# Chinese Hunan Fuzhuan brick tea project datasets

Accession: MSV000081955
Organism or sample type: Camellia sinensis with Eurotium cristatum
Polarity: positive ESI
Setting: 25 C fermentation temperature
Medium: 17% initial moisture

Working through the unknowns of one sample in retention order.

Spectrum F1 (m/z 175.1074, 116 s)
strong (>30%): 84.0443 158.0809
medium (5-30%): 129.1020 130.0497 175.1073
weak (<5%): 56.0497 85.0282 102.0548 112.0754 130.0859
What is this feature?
[M+H]+ of C7H14N2O3, probably Theanine, CCNC(=O)CCC(N)C(=O)O. Likely class: Carboxylic acids and derivatives.
Chance of each structure for C7H14N2O3 [M+H]+: Theanine, CCNC(=O)CCC(N)C(=O)O 88%; not listed 12%
Assigned peaks: 175.1073 C7H15N2O3+ precursor; 158.0809 C7H12NO3+ (loss of NH3); 130.0497 C5H8NO3+ (loss of C2H7N); 129.1020 C6H13N2O+ (loss of CH2O2); 85.0282 C4H5O2+ (loss of C3H10N2O); 84.0443 C4H6NO+ (loss of C3H9NO2); 56.0497 C3H6N+

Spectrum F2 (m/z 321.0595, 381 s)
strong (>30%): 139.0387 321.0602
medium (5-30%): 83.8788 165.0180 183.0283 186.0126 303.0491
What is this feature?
Tentatively Dihydromyricetin, O=C1C(O)c2c(O)cc(O)cc2OC1c1cc(O)c(O)c(O)c1 or a related isomer (C15H12O8, [M+H]+). Likely class: Benzopyrans.
Chance of each structure for C15H12O8 [M+H]+: Dihydromyricetin, O=C1C(O)c2c(O)cc(O)cc2OC1c1cc(O)c(O)c(O)c1 37%; fuzhuanin A, O=C(O)c1cc(C2Oc3cc(O)cc(O)c3CC2O)cc(=O)o1 15%; O=C1Cc2c(O)cc(O)cc2OC1(O)c1cc(O)c(O)c(O)c1 4%; not listed 44%
Assigned peaks: 321.0602 C15H13O8+ precursor; 303.0491 C15H11O7+ (loss of H2O); 183.0283 C8H7O5+; 165.0180 C8H5O4+; 139.0387 C7H7O3+

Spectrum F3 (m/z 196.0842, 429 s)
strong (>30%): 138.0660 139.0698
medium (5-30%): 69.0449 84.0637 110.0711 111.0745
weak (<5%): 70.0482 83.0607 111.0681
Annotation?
By mass alone: 138.0660 C6H8N3O+, 110.0711 C5H8N3+, 69.0449 C3H5N2+. Possible markers: 110.0711 (histidine immonium).

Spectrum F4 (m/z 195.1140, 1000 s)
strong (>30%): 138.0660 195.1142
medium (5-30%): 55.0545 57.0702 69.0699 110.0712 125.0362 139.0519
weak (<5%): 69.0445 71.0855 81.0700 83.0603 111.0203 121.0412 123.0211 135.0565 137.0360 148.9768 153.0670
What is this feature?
Likely formula C8H19O3P ([M+H]+, ion C8H20O3P+). Likely class: Organic phosphonic acids and derivatives.
Chance of each structure for C8H19O3P [M+H]+: Octylphosphonic acid, CCCCCCCCP(=O)(O)O 27%; 6-methylheptylphosphonic acid, CC(C)CCCCCP(=O)(O)O 3%; not listed 70%
Assigned peaks: 195.1142 C8H20O3P+ precursor; 153.0670 C5H14O3P+ (loss of C3H6); 139.0519 C4H12O3P+ (loss of C4H8); 137.0360 C4H10O3P+ (loss of C4H10); 125.0362 C3H10O3P+ (loss of C5H10); 71.0855 C5H11+; 69.0699 C5H9+; 57.0702 C4H9+; 55.0545 C4H7+

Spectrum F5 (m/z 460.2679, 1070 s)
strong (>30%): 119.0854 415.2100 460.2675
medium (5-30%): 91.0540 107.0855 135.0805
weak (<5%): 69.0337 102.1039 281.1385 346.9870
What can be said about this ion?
Losses from the precursor: C2H7N to 415.2100. Ranked ion formulas (unconfirmed): C26H38NO6+ (91% of fragment height). If C26H38NO6+: fragments: 415.2100 C24H31O6+, 281.1385 C15H21O5+, 135.0805 C9H11O+, 119.0854 C9H11+, 107.0855 C8H11+, 91.0540 C7H7+, 69.0337 C4H5O+. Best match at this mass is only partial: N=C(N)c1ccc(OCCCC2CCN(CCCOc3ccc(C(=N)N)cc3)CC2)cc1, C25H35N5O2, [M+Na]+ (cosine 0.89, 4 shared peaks).

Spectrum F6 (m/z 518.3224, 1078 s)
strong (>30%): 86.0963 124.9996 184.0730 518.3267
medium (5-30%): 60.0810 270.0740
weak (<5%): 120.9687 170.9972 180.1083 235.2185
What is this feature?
Likely formula C26H48NO7P ([M+H]+, ion C26H49NO7P+). Likely class: Glycerophospholipids.
Assigned peaks: 518.3267 C26H49NO7P+ precursor; 270.0740 C8H17NO7P+; 184.0730 C5H15NO4P+; 124.9996 C2H6O4P+; 120.9687 C2H2O4P+; 86.0963 C5H12N+; 60.0810 C3H10N+

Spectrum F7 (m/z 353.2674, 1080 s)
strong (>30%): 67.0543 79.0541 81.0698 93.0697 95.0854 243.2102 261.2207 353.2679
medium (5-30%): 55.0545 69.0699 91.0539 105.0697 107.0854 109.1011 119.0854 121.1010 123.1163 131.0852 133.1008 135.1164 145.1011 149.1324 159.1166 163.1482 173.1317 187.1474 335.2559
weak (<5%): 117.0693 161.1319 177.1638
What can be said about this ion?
A weak lead: MG 18:3, C21H36O4, [M+H]+.
Assigned peaks: 353.2679 C21H37O4+ precursor; 261.2207 C18H29O+ (loss of C3H8O3); 243.2102 C18H27+; 187.1474 C14H19+; 173.1317 C13H17+; 163.1482 C12H19+; 159.1166 C12H15+; 149.1324 C11H17+; 145.1011 C11H13+; 135.1164 C10H15+; 133.1008 C10H13+; 131.0852 C10H11+; 123.1163 C9H15+; 121.1010 C9H13+; 119.0854 C9H11+; 109.1011 C8H13+; 107.0854 C8H11+; 105.0697 C8H9+; 95.0854 C7H11+; 93.0697 C7H9+; 91.0539 C7H7+; 81.0698 C6H9+; 79.0541 C6H7+; 69.0699 C5H9+; 67.0543 C5H7+; 55.0545 C4H7+

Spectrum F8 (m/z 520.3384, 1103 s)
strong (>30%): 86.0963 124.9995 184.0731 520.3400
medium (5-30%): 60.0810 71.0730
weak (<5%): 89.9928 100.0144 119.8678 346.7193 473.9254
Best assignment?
Likely formula C26H51NO7P ([M]+, ion C26H51NO7P+). Likely class: Glycerophospholipids.
Assigned peaks: 520.3400 C26H51NO7P+ precursor; 184.0731 C5H15NO4P+; 124.9995 C2H6O4P+; 86.0963 C5H12N+; 60.0810 C3H10N+

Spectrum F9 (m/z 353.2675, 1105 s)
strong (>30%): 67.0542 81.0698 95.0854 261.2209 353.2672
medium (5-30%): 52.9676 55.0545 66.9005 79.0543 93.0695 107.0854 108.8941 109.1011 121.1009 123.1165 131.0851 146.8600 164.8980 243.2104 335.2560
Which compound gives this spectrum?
A weak lead: MG 18:3, C21H36O4, [M+H]+.
Assigned peaks: 353.2672 C21H37O4+ precursor; 261.2209 C18H29O+ (loss of C3H8O3); 243.2104 C18H27+; 131.0851 C10H11+; 123.1165 C9H15+; 121.1009 C9H13+; 109.1011 C8H13+; 107.0854 C8H11+; 95.0854 C7H11+; 93.0695 C7H9+; 81.0698 C6H9+; 79.0543 C6H7+; 67.0542 C5H7+; 55.0545 C4H7+

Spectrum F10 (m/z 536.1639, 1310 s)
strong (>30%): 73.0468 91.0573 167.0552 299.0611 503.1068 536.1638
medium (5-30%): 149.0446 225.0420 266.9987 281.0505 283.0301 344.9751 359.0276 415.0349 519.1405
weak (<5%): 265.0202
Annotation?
Likely siloxane background ion.

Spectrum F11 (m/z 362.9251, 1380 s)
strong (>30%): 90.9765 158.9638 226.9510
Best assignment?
Likely inorganic or metal-containing ion.

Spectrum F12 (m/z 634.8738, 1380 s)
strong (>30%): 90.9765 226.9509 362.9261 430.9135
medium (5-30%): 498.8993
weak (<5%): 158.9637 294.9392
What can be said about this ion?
Likely inorganic or metal-containing ion.

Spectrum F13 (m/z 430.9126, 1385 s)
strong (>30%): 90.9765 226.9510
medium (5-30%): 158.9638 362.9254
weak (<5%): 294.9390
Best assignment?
Likely inorganic or metal-containing ion.

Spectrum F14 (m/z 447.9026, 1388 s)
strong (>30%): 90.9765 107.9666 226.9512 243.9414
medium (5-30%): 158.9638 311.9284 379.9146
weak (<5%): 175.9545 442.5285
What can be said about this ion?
Likely inorganic or metal-containing ion.

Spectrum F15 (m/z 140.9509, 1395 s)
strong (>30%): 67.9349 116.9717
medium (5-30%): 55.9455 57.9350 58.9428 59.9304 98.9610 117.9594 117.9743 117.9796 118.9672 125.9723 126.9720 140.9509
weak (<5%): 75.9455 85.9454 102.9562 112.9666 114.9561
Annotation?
Likely inorganic or metal-containing ion.

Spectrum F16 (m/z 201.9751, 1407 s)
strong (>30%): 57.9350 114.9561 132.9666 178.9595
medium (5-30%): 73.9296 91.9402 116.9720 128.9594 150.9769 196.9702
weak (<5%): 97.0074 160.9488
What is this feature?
Likely inorganic or metal-containing ion.
